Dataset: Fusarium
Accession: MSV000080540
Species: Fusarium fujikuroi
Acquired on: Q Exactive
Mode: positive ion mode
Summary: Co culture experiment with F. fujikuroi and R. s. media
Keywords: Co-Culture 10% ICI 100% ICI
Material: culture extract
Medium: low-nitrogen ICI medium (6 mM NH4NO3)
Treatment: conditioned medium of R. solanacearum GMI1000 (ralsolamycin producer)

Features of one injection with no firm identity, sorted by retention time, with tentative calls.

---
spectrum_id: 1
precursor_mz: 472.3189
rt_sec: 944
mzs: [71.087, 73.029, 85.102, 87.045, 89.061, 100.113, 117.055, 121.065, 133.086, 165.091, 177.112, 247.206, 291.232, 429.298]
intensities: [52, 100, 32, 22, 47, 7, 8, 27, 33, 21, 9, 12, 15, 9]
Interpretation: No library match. No confident formula. Fragments with one fitting formula: 133.086 C6H13O3+, 121.065 C8H9O+, 89.061 C4H9O2+, 85.102 C6H13+, 73.029 C3H5O2+. Commonly read as 133.086 (polyethylene glycol unit), 89.061 (polyethylene glycol unit), though other structures fit.

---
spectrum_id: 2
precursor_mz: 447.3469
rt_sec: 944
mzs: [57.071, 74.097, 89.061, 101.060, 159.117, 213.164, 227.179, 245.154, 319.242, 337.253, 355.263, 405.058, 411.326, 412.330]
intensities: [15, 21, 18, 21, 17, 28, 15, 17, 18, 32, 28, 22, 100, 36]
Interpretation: Tentatively CC(CCC(=O)OC(C)(C)C)C1CCC2C3C(O)CC4CC(O)CCC4(C)C3CC(O)C12C or a related isomer (C28H48O5, [M+H-H2O]+). Class: Steroids and steroid derivatives.
Chance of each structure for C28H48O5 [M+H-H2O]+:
  0.29 CC(CCC(=O)OC(C)(C)C)C1CCC2C3C(O)CC4CC(O)CCC4(C)C3CC(O)C12C
  0.03 CC(C)COC(=O)CCC(C)C1CCC2C3C(O)CC4CC(O)CCC4(C)C3CC(O)C12C
  0.68 something else

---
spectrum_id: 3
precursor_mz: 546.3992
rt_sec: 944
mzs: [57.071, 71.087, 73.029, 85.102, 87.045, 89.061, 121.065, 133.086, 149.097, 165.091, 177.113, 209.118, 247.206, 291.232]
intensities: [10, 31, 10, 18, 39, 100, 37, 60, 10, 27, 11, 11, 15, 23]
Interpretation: Fragment formulas: 121.065 C8H9O+, 87.045 C4H7O2+, 71.087 C5H11+. Tentatively CCCCCCCCCc1ccc(OCCOCCOCCOCCOCCOCCOCCO)cc1 or a related isomer (C29H52O8, [M+NH4]+).
Chance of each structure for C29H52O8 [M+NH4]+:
  0.22 CCCCCCCCCc1ccc(OCCOCCOCCOCCOCCOCCOCCO)cc1
  0.18 CCCCCCC(C)(C)c1ccc(OCCOCCOCCOCCOCCOCCOCCO)cc1
  0.60 something else

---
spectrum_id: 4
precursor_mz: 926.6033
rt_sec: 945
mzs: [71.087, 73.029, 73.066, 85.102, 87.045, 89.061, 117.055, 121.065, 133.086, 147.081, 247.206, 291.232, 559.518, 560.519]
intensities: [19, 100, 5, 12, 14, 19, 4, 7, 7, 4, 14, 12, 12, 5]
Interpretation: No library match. No confident formula. Fragments with one fitting formula: 133.086 C6H13O3+, 121.065 C8H9O+, 89.061 C4H9O2+, 87.045 C4H7O2+, 85.102 C6H13+. Commonly read as 89.061 (polyethylene glycol unit), though other structures fit.

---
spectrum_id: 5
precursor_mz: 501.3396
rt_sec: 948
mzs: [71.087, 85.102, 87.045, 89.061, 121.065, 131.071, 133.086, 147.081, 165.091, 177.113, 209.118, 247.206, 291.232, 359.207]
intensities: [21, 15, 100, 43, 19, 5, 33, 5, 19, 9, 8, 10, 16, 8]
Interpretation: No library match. Tentative formulas, best first: C27H49O8+ (88% of fragment height). Fragments with one fitting formula: 133.086 C6H13O3+, 121.065 C8H9O+, 89.061 C4H9O2+, 87.045 C4H7O2+, 85.102 C6H13+. Commonly read as 133.086 (polyethylene glycol unit), 89.061 (polyethylene glycol unit), though other structures fit.

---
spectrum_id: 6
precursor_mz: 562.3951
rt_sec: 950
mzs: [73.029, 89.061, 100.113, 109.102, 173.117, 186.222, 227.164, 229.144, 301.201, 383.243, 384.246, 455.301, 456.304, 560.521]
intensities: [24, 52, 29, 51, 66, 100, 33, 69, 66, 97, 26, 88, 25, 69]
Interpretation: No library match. No confident formula. Fragments with one fitting formula: 109.102 C8H13+, 100.113 C6H14N+, 89.061 C4H9O2+. Commonly read as 89.061 (polyethylene glycol unit), though other structures fit.

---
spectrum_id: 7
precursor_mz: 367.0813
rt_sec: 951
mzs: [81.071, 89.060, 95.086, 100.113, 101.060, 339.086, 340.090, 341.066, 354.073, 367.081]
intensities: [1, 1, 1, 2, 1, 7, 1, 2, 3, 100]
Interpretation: Tentative composition C20H15O7+. This scan alone may not settle the call.
Chance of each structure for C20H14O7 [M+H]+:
  0.12 COc1cc(OC)c2c(=C=O)c3c(OC)cc(C(=O)O)cc3c(=C=O)c2c1
  0.88 something else

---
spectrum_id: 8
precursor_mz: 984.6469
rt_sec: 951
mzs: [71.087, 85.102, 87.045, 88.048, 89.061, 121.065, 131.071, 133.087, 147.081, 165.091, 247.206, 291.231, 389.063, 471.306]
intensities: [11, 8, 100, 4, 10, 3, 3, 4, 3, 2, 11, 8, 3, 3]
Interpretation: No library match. No confident formula. Fragments with one fitting formula: 89.061 C4H9O2+, 87.045 C4H7O2+, 85.102 C6H13+.

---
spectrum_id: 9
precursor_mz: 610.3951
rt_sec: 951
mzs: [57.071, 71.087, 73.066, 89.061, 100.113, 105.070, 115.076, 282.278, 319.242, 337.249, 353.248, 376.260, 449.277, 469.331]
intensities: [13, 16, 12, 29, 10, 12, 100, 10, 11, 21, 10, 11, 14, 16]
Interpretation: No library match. No confident formula. Fragments with one fitting formula: 115.076 C6H11O2+, 105.070 C8H9+, 100.113 C6H14N+, 89.061 C4H9O2+. Commonly read as 89.061 (polyethylene glycol unit), though other structures fit.

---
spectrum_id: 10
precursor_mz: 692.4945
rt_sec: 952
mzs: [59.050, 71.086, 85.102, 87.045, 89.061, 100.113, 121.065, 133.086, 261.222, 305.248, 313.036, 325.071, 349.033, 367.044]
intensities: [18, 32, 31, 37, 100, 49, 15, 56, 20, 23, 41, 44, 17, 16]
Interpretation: Tentative composition C36H70NO11+.

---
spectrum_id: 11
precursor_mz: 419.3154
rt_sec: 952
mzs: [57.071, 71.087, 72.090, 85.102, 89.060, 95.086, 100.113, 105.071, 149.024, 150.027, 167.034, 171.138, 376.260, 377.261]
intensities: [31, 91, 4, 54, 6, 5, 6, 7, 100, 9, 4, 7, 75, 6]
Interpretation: Tentative composition C26H43O4+. This ion alone may not settle the call.

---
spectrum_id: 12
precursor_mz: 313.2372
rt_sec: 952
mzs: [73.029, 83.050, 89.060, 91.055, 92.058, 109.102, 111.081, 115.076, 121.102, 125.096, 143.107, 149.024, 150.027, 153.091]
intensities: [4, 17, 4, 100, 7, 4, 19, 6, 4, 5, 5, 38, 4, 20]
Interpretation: C18H33O4+; most likely C18H32O4 as [M+H]+. No structure assigned.

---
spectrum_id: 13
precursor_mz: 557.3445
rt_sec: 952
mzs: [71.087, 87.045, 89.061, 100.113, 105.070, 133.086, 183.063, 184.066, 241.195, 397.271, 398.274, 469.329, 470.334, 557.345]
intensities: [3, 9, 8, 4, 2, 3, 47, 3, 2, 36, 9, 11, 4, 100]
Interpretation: Tentative composition C31H50NaO7+.
Chance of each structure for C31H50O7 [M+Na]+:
  0.07 CC(CCC(=O)O)C1CCC2C3CCC4CC(OC(=O)CCCCCC(=O)O)CCC4(C)C3CC(O)C12C (in silico)
  0.04 CC(CCC(=O)O)C1CCC2C3C(O)CC4CC(OC(=O)CCCCCC(=O)O)CCC4(C)C3CCC12C (in silico)
  0.89 something else

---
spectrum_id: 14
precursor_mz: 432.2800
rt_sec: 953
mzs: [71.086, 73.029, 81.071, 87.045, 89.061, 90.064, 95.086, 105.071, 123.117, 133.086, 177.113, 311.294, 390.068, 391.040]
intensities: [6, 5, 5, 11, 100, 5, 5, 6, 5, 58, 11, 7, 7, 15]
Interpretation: Likely Nonaethylene glycol, OCCOCCOCCOCCOCCOCCOCCOCCOCCO (C18H38O10, [M+NH4]+).
Chance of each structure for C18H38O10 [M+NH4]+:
  0.83 Nonaethylene glycol, OCCOCCOCCOCCOCCOCCOCCOCCOCCO
  0.17 something else

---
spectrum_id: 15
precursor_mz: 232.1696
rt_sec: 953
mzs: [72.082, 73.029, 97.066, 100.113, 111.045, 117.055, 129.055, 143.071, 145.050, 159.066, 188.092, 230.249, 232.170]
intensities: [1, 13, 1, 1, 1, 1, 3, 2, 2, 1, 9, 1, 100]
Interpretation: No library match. No confident formula. Fragments with one fitting formula: 100.113 C6H14N+, 97.066 C6H9O+, 72.082 C4H10N+.

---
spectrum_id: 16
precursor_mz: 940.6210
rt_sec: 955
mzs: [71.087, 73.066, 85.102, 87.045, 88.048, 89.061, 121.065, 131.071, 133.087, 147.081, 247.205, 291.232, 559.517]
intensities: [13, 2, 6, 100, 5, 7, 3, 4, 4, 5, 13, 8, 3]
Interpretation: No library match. No confident formula. Fragments with one fitting formula: 89.061 C4H9O2+, 87.045 C4H7O2+, 85.102 C6H13+, 71.087 C5H11+.

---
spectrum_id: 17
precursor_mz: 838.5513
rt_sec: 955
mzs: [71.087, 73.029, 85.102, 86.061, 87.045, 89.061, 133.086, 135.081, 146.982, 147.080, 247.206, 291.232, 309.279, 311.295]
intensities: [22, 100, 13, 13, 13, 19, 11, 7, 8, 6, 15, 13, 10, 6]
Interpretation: Fragment formulas: 73.029 C3H5O2+, 71.087 C5H11+. Tentatively CCCCCCCCCc1ccc(OCCOCCOCCOCCOCCOCCOCCOCCOCCOCCOCCOCCOCCC(=O)O)cc1 or a related isomer (C42H76O15, [M+NH4]+).
Chance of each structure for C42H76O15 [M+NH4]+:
  0.35 CCCCCCCCCc1ccc(OCCOCCOCCOCCOCCOCCOCCOCCOCCOCCOCCOCCOCCC(=O)O)cc1
  0.05 CCCCCCCCCc1ccc(OCCOCCOCCOCCOCCOCCOCCOCCOCCOCCOCCOCCOCC(=O)OC)cc1
  0.60 something else

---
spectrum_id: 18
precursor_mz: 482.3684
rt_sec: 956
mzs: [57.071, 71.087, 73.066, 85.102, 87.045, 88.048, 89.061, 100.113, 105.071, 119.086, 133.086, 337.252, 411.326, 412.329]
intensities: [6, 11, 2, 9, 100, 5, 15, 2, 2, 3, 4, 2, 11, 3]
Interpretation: Tentatively CCCCCCCCCCOCCOCCOCCOCCOCCOCCOC(C)=O or a related isomer (C24H48O8, [M+NH4]+).
Chance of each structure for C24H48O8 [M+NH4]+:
  0.29 CCCCCCCCCCOCCOCCOCCOCCOCCOCCOC(C)=O
  0.71 something else

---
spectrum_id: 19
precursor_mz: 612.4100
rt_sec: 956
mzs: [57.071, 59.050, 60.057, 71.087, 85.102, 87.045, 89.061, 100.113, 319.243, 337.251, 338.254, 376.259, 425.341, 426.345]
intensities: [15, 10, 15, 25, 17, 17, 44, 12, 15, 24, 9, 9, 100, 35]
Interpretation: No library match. No confident formula. Fragments with one fitting formula: 100.113 C6H14N+, 89.061 C4H9O2+, 87.045 C4H7O2+, 85.102 C6H13+, 71.087 C5H11+. Commonly read as 89.061 (polyethylene glycol unit), though other structures fit.

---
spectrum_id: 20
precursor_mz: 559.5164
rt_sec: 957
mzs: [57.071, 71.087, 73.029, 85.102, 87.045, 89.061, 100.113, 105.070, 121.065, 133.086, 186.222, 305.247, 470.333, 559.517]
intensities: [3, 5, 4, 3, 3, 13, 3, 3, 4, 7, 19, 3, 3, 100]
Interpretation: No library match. No confident formula. Fragments with one fitting formula: 133.086 C6H13O3+, 121.065 C8H9O+, 89.061 C4H9O2+, 85.102 C6H13+, 71.087 C5H11+. Commonly read as 133.086 (polyethylene glycol unit), 89.061 (polyethylene glycol unit), though other structures fit.

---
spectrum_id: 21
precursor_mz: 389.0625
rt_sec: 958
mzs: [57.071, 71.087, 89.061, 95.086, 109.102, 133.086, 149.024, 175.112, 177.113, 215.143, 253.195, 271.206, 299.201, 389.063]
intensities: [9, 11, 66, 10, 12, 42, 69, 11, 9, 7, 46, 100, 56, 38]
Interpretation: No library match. No confident formula. Fragments with one fitting formula: 133.086 C6H13O3+, 109.102 C8H13+, 95.086 C7H11+, 89.061 C4H9O2+. Commonly read as 133.086 (polyethylene glycol unit), 89.061 (polyethylene glycol unit), though other structures fit.

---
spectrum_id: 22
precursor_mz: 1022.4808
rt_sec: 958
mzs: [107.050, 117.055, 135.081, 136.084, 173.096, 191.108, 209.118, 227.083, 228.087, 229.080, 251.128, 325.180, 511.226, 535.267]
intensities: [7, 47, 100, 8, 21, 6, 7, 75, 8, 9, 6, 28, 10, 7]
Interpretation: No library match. No confident formula. Fragments with one fitting formula: 135.081 C9H11O+, 117.055 C5H9O3+, 107.050 C7H7O+.

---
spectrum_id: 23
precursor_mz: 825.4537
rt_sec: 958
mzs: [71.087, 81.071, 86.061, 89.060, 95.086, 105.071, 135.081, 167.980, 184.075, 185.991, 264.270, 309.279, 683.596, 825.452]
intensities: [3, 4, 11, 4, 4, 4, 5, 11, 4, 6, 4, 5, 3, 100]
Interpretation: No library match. No confident formula. Fragments with one fitting formula: 135.081 C9H11O+, 95.086 C7H11+, 89.060 C4H9O2+, 86.061 C4H8NO+, 81.071 C6H9+. Commonly read as 89.060 (polyethylene glycol unit), though other structures fit.

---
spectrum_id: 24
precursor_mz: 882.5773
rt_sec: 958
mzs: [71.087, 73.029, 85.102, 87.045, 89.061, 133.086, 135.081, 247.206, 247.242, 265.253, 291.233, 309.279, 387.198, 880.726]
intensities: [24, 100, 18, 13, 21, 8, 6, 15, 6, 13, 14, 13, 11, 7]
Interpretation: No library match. No confident formula. Fragments with one fitting formula: 133.086 C6H13O3+, 89.061 C4H9O2+, 87.045 C4H7O2+, 85.102 C6H13+, 73.029 C3H5O2+. Commonly read as 89.061 (polyethylene glycol unit), though other structures fit.

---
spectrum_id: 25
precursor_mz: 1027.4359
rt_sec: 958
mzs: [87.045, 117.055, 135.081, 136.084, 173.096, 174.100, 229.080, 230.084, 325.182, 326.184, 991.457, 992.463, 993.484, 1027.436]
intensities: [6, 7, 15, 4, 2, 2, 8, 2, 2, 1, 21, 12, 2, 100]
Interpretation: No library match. No confident formula. Fragments with one fitting formula: 135.081 C9H11O+, 117.055 C5H9O3+, 87.045 C4H7O2+.

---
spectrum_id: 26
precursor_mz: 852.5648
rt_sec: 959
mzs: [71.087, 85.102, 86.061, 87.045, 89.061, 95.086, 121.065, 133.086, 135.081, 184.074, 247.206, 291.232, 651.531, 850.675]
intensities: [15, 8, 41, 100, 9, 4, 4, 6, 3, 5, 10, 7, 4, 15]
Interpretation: The ion is C43H82NO15+. This scan alone may not settle the call.

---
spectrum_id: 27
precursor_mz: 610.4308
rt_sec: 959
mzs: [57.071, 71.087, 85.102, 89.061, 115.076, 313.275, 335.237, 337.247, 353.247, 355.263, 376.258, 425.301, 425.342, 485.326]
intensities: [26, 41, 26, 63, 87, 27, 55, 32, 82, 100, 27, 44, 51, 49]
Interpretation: Fragment formulas: 335.237 C24H31O+, 313.275 C19H37O3+, 115.076 C6H11O2+, 85.102 C6H13+, 71.087 C5H11+. Tentative composition C34H60NO8+.

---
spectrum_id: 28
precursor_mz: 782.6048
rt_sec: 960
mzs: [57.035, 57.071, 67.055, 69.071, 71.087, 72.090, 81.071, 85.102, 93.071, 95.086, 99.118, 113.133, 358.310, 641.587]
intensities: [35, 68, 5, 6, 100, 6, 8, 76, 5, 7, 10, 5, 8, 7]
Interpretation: Main product ions: 85.102 C6H13+, 71.087 C5H11+. Tentative composition C45H85NO7P+. Class: Glycerophospholipids.

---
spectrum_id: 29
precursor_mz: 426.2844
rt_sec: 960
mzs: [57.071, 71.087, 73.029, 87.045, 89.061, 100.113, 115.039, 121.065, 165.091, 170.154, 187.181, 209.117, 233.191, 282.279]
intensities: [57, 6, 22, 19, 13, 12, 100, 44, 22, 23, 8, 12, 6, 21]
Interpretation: Tentative composition C23H40NO6+.
